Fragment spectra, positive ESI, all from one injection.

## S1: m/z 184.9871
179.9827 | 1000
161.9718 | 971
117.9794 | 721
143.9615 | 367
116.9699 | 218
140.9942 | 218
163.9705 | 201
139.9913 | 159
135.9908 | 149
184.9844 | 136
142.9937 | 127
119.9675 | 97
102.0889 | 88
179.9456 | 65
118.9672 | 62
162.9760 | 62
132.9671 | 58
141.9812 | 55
Reads as inorganic or metal-containing ion. RT 13.0 min.

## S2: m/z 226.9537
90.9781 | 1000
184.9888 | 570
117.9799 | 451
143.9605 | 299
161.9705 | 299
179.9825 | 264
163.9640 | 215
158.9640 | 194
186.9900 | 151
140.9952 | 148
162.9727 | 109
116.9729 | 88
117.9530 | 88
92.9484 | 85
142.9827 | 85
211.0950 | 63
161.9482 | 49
Reads as inorganic or metal-containing ion. A better scan would help confirm this. RT 13.2 min.

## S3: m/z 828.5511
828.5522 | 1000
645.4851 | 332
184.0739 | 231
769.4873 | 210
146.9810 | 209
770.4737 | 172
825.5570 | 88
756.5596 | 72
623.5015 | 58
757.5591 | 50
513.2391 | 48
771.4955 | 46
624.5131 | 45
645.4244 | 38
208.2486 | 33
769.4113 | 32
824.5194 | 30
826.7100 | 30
Tentative composition C46H80NNaO8P+. A better scan would help confirm this. RT 13.3 min.
Peak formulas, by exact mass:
  m/z 513.2391 C27H39NaO6P+
  m/z 769.4873 C43H71NaO8P+
  m/z 770.4737 C42H70NNaO8P+
  m/z 771.4955 C43H73NaO8P+
  m/z 828.5522 C46H80NNaO8P+ precursor

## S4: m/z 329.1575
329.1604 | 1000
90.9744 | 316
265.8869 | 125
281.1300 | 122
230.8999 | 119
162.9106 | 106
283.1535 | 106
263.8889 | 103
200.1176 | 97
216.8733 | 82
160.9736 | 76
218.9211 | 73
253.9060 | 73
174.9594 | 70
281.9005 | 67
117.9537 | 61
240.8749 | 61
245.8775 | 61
Mass differences fit CH2O2 to 283.1535, C5H7NO3 to 200.1176. RT 12.8 min.

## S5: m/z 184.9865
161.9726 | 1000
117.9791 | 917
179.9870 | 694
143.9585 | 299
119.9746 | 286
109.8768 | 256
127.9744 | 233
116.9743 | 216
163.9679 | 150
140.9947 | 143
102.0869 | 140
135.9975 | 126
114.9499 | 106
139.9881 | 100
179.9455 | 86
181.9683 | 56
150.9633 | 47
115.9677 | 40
Reads as inorganic or metal-containing ion. RT 13.0 min.

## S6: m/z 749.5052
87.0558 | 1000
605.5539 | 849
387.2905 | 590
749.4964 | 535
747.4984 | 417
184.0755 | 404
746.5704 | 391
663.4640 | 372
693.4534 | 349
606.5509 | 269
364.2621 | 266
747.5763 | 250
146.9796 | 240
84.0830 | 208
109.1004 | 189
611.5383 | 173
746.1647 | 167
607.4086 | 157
By mass alone: 87.0558 C3H7N2O+, 84.0830 C5H10N+. Possible markers: 84.0830 (lysine or pipecolate immonium). RT 13.0 min.

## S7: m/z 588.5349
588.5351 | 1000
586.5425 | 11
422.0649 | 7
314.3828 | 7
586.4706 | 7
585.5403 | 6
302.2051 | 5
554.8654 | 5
Ion formula C36H71NNaO3+; adduct and structure open. Another ion of the same compound would help confirm this. RT 13.1 min.

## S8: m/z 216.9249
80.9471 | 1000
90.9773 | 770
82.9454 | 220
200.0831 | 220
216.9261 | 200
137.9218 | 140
Reads as salt cluster ion (C2O2ClF3Na3+). A better scan would help confirm this. RT 13.5 min.

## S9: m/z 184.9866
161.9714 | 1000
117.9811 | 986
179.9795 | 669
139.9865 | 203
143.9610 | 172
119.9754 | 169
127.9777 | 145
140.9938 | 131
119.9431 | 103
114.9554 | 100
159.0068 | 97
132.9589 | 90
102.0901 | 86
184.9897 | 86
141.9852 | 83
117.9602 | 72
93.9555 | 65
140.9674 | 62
Reads as inorganic or metal-containing ion. RT 13.1 min.

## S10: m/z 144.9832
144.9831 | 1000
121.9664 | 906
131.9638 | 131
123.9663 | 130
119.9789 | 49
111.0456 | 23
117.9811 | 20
Reads as inorganic or metal-containing ion. RT 13.1 min.

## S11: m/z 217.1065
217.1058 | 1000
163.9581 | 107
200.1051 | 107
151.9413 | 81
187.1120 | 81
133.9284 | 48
Reads as inorganic or metal-containing ion. A better scan would help confirm this. RT 12.9 min.

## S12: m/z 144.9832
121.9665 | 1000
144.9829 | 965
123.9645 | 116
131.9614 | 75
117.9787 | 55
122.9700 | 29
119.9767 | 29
Reads as inorganic or metal-containing ion. RT 13.0 min.

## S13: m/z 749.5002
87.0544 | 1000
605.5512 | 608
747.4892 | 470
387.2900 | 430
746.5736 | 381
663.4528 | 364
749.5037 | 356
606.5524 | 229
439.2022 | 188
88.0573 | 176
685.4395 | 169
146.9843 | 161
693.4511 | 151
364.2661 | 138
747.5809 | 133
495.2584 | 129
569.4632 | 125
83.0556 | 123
By mass alone: 87.0544 C3H7N2O+. RT 13.0 min.

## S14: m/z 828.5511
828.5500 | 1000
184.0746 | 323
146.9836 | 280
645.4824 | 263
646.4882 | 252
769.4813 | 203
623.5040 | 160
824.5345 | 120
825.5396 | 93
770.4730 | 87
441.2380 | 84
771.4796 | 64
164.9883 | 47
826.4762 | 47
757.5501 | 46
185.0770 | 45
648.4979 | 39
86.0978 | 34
Tentative composition C46H80NNaO8P+. A better scan would help confirm this. RT 13.3 min.
Peak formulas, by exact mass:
  m/z 86.0978 C5H12N+
  m/z 769.4813 C43H71NaO8P+
  m/z 770.4730 C42H70NNaO8P+
  m/z 828.5500 C46H80NNaO8P+ precursor

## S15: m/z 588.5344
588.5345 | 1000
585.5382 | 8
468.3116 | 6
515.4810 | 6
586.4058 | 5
Ion formula C36H71NNaO3+; adduct and structure open. Another ion of the same compound would help confirm this. RT 13.1 min.

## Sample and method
Instrument: maXis
Run type: pooled QC
Study: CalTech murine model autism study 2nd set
